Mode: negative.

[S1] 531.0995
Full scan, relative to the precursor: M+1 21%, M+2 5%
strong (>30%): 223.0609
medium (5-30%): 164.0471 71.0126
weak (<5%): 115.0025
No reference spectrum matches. Tentative formulas, best first: C22H27O11S2- (100% of fragment height). By mass alone: 71.0126 C3H3O2-. It comes off at 360 s. Energy setting: 30.

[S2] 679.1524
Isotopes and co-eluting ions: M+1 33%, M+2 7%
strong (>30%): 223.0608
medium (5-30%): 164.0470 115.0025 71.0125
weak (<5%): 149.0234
The ion is C30H31O18-. It comes off at 361 s. Energy setting: 30.

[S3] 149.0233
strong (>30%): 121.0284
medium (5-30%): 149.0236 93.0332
Best ion formula, uncertain: C8H5O3-. It comes off at 362 s. Energy setting: 30.
Fragment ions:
149.0236 C8H5O3- precursor
121.0284 C7H5O2-
93.0332 C6H5O-

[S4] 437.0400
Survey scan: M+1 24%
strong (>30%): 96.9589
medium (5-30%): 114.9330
Best ion formula, uncertain: C15H17O13S-. Another ion of the same compound would help confirm this. It comes off at 362 s. Energy setting: 30.
Fragment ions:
96.9589 HO4S-

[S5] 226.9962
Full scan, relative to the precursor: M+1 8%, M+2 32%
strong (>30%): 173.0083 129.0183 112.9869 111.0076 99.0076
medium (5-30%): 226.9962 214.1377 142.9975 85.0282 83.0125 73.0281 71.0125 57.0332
C6H8ClO7-; most likely C6H9ClO7 as [M-H]-. No structure assigned. It comes off at 363 s. Energy setting: 30.
Fragment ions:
226.9962 C6H8ClO7- precursor
173.0083 C6H5O6-
142.9975 C5H3O5-
129.0183 C5H5O4-
112.9869 C4HO4-
111.0076 C5H3O3-
99.0076 C4H3O3-
85.0282 C4H5O2-
83.0125 C4H3O2-
73.0281 C3H5O2-
71.0125 C3H3O2-
57.0332 C3H5O-
Possible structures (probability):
O=C1OC(C(O)CO)C2(O)OC12O as [M+Cl]- (0.08)
5-[(1S)-1,2-dihydroxyethyl]-4-hydroperoxyoxolane-2,3-dione, O=C1OC(C(O)CO)C(OO)C1=O as [M+Cl]- (0.07)
5-[(1S)-1,2-dihydroxyethyl]-3,3-dihydroxyoxolane-2,4-dione, O=C1OC(C(O)CO)C(=O)C1(O)O as [M+Cl]- (0.06)
O=C(O)C(O)C(O)C(Cl)C(O)C(=O)O as [M-H]- (in silico) (0.04)
other (0.75)

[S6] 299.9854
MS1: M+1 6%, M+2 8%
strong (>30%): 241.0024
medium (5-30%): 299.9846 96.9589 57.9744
Best ion formula, uncertain: C7H10NO8S2-. It comes off at 363 s. Energy setting: 30.

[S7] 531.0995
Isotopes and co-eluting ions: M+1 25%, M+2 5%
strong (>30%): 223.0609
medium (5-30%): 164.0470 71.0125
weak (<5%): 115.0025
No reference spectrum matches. Tentative formulas, best first: C22H27O11S2- (100% of fragment height). By mass alone: 71.0125 C3H3O2-. It comes off at 364 s. Energy setting: 30.

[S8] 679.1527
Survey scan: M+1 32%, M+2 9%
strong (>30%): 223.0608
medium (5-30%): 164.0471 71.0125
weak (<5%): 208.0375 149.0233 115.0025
The ion is C30H31O18-. It comes off at 364 s. Energy setting: 30.

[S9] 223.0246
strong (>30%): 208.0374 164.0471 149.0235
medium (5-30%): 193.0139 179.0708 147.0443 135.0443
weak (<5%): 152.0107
C10H7O6-; most likely C10H8O6 as [M-H]-. No structure assigned. Much of the strong signal is not assigned to this ion. The spectrum may be mixed. It comes off at 365 s. Energy setting: 30.

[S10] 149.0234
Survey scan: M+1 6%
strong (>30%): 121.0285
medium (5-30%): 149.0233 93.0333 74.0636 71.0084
Best ion formula, uncertain: C8H5O3-. It comes off at 365 s. Energy setting: 30.
Fragment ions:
149.0233 C8H5O3- precursor
121.0285 C7H5O2-
93.0333 C6H5O-

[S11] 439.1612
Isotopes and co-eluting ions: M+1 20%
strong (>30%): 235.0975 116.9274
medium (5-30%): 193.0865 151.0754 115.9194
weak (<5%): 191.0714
C21H27O10-; most likely C21H28O10 as [M-H]-. No structure assigned. It comes off at 366 s. Energy setting: 30.

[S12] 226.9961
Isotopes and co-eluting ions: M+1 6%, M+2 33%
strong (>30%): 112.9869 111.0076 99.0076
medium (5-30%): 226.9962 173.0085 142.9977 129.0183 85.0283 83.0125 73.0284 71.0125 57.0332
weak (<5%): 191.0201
C6H8ClO7-; most likely C6H9ClO7 as [M-H]-. No structure assigned. It comes off at 366 s. Energy setting: 30.
Fragment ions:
226.9962 C6H8ClO7- precursor
173.0085 C6H5O6-
142.9977 C5H3O5-
129.0183 C5H5O4-
112.9869 C4HO4-
111.0076 C5H3O3-
99.0076 C4H3O3-
85.0283 C4H5O2-
83.0125 C4H3O2-
73.0284 C3H5O2-
71.0125 C3H3O2-
57.0332 C3H5O-
Possible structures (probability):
O=C1OC(C(O)CO)C2(O)OC12O as [M+Cl]- (0.08)
5-[(1S)-1,2-dihydroxyethyl]-4-hydroperoxyoxolane-2,3-dione, O=C1OC(C(O)CO)C(OO)C1=O as [M+Cl]- (0.07)
5-[(1S)-1,2-dihydroxyethyl]-3,3-dihydroxyoxolane-2,4-dione, O=C1OC(C(O)CO)C(=O)C1(O)O as [M+Cl]- (0.06)
O=C(O)C(O)C(O)C(Cl)C(O)C(=O)O as [M-H]- (in silico) (0.04)
other (0.75)

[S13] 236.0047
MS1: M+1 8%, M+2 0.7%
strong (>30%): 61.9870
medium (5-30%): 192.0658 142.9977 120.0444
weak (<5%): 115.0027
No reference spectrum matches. Tentative formulas, best first: C6H6NO9- (57% of fragment height); C7H10NO4S2- (76% of fragment height). Assuming C6H6NO9-: fragment formulas: 142.9977 C5H3O5-, 115.0027 C4H3O4-. It comes off at 366 s. Energy setting: 30.

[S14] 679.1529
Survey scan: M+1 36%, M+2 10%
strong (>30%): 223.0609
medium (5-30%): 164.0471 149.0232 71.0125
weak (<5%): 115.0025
The ion is C30H31O18-. It comes off at 367 s. Energy setting: 30.

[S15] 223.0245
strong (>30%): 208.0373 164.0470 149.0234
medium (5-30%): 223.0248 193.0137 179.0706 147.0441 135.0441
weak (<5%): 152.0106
C10H7O6-; most likely C10H8O6 as [M-H]-. No structure assigned. Much of the strong signal is not assigned to this ion. The spectrum may be mixed. It comes off at 369 s. Energy setting: 30.

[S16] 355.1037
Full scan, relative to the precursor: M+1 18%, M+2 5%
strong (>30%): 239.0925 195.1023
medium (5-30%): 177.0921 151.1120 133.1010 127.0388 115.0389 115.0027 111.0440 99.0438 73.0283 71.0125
C16H19O9-; most likely C16H20O9 as [M-H]-. No structure assigned. It comes off at 369 s. Energy setting: 30.
Fragment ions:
195.1023 C11H15O3-
151.1120 C10H15O-
133.1010 C10H13-
127.0388 C6H7O3-
115.0389 C5H7O3-
115.0027 C4H3O4-
111.0440 C6H7O2-
99.0438 C5H7O2-
73.0283 C3H5O2-
71.0125 C3H3O2-

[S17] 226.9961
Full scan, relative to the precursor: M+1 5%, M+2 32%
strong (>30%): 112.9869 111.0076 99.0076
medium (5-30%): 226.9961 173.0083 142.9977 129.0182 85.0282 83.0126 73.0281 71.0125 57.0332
C6H8ClO7-; most likely C6H9ClO7 as [M-H]-. No structure assigned. It comes off at 370 s. Energy setting: 30.
Fragment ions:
226.9961 C6H8ClO7- precursor
173.0083 C6H5O6-
142.9977 C5H3O5-
129.0182 C5H5O4-
112.9869 C4HO4-
111.0076 C5H3O3-
99.0076 C4H3O3-
85.0282 C4H5O2-
83.0126 C4H3O2-
73.0281 C3H5O2-
71.0125 C3H3O2-
57.0332 C3H5O-
Possible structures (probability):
O=C1OC(C(O)CO)C2(O)OC12O as [M+Cl]- (0.08)
5-[(1S)-1,2-dihydroxyethyl]-4-hydroperoxyoxolane-2,3-dione, O=C1OC(C(O)CO)C(OO)C1=O as [M+Cl]- (0.07)
5-[(1S)-1,2-dihydroxyethyl]-3,3-dihydroxyoxolane-2,4-dione, O=C1OC(C(O)CO)C(=O)C1(O)O as [M+Cl]- (0.06)
O=C(O)C(O)C(O)C(Cl)C(O)C(=O)O as [M-H]- (in silico) (0.04)
other (0.75)

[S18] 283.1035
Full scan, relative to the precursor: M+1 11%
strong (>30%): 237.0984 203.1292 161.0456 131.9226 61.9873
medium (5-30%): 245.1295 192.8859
The ion is C10H19O9-. A better scan would help confirm this. It comes off at 371 s. Energy setting: 30.

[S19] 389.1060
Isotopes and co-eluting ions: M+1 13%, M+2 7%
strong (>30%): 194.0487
Best ion formula, uncertain: C12H25N2O8S2-. It comes off at 372 s. Energy setting: 30.
Fragment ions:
194.0487 C6H12NO4S-

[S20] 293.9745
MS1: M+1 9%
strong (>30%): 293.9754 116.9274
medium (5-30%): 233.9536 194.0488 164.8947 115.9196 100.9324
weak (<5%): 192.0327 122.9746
Reads as inorganic or metal-containing ion. It comes off at 374 s. Energy setting: 30.

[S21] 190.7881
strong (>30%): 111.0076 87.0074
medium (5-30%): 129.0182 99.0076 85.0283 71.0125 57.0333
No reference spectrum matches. No formula scored well. It comes off at 374 s. Energy setting: 30.

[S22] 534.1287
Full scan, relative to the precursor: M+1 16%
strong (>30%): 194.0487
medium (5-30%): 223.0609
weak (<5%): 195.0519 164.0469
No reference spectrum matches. Tentative formulas, best first: C21H28NO13S- (100% of fragment height). It comes off at 376 s. Energy setting: 30.

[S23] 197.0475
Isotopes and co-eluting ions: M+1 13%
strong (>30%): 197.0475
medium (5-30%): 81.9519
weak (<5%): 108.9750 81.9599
Reads as inorganic or metal-containing ion. It comes off at 377 s. Energy setting: 30.

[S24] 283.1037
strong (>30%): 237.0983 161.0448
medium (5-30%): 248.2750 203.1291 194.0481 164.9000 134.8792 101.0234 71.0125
The ion is C10H19O9-. A better scan would help confirm this. It comes off at 377 s. Energy setting: 30.

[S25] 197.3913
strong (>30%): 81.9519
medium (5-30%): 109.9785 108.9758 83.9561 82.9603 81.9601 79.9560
Reads as inorganic or metal-containing ion. The spectrum may be mixed. It comes off at 377 s. Energy setting: 30.

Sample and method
Sample origin: Arabidopsis thaliana
MS platform: Thermo Q Exactive HF hybrid Orbitrap
Method: HILIC amide, negative mode
Material: plant tissue
Study: Arabidopsis Nit1 knockout metabolomics
Repository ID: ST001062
